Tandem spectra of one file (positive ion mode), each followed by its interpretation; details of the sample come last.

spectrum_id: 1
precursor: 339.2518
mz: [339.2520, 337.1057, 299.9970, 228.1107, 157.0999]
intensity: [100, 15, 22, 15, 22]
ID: The ion is C18H36NaO4+. This ion alone may not settle the call. Eluted at 405 s.

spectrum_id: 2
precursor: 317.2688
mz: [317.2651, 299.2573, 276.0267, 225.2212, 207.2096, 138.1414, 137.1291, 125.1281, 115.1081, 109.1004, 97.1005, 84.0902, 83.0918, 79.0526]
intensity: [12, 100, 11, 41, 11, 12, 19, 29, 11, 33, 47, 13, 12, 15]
ion: ["precursor", "C18H35O3+ (loss of H2O)", null, "C15H29O+ (loss of C3H8O3)", "C15H27+ (loss of C3H10O4)", null, null, null, null, "C8H13+", "C7H13+", null, null, "C6H7+"]
ID: C18H37O4+; most likely C18H36O4 as [M+H]+. No structure assigned. Eluted at 406 s.

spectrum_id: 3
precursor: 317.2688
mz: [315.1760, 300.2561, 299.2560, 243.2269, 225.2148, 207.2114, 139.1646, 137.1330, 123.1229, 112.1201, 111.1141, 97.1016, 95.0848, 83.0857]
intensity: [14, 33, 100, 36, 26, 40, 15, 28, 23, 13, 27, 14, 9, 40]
ion: [null, null, "C18H35O3+ (loss of H2O)", null, null, "C15H27+ (loss of C3H10O4)", null, "C10H17+ (loss of C8H20O4)", null, null, null, "C7H13+", "C7H11+", "C6H11+"]
ID: Probably MG 15:0, C18H36O4, as [M+H]+. This scan alone may not settle the call. Eluted at 409 s.

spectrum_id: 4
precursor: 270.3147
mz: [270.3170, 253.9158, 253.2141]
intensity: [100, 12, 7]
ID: Best ion formula, uncertain: C18H40N+. This scan alone may not settle the call. Eluted at 410 s.

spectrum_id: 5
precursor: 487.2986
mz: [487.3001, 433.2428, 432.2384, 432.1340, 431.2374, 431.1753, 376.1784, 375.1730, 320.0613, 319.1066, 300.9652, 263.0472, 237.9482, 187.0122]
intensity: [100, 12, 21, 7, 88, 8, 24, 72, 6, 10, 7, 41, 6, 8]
ion: ["precursor", null, null, null, "C25H36O4P+ (loss of C4H8)", null, null, "C21H28O4P+ (loss of C8H16)", null, "C17H20O4P+ (loss of C12H24)", null, null, null, null]
ID: Best ion formula, uncertain: C29H44O4P+. Eluted at 412 s.
Structure candidates for C29H43O4P [M+H]+, most likely first: CC(C)(C)c1cc2c(c(C(C)(C)C)c1)OP(=O)(O)Oc1c(cc(C(C)(C)C)cc1C(C)(C)C)C2: 45%; not listed: 55%

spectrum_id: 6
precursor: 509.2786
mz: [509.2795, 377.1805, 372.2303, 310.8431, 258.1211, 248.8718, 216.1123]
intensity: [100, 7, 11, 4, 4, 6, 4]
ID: Best ion formula, uncertain: C29H43NaO4P+. This ion alone may not settle the call. Eluted at 415 s.

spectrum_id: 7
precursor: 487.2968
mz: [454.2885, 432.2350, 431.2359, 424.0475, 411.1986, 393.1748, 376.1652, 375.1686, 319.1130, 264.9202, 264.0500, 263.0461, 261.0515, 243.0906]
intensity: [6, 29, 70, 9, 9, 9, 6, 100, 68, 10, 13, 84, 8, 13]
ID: Mass differences fit C4H8 to 431.2359. Tentative formulas, best first: C28H43N2O3S+ (66% of fragment height). Eluted at 417 s.

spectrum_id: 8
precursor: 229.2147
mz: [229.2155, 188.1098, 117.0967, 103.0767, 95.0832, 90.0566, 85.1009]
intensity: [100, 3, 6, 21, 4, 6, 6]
ion: ["precursor", null, null, "C5H11O2+ (loss of C9H18)", null, null, "C6H13+ (loss of C8H16O2)"]
ID: Best ion formula, uncertain: C14H29O2+. Eluted at 421 s.
Structure candidates for C14H28O2 [M+H]+, most likely first: Dodecyl acetate, CCCCCCCCCCCCOC(C)=O: 43%; Ethyl dodecanoate, CCCCCCCCCCCC(=O)OCC: 4%; not listed: 53%

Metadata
Species: Staphylococcus aureus
Instrument: maXis
Sample: extract: ethyl acetate/methanol 50/50, SPE Oasis HLB; material: bacterial isolate extract; clinical group: atopic dermatitis
Study: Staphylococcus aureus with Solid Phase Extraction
Keywords: metabolomics, LC-MS
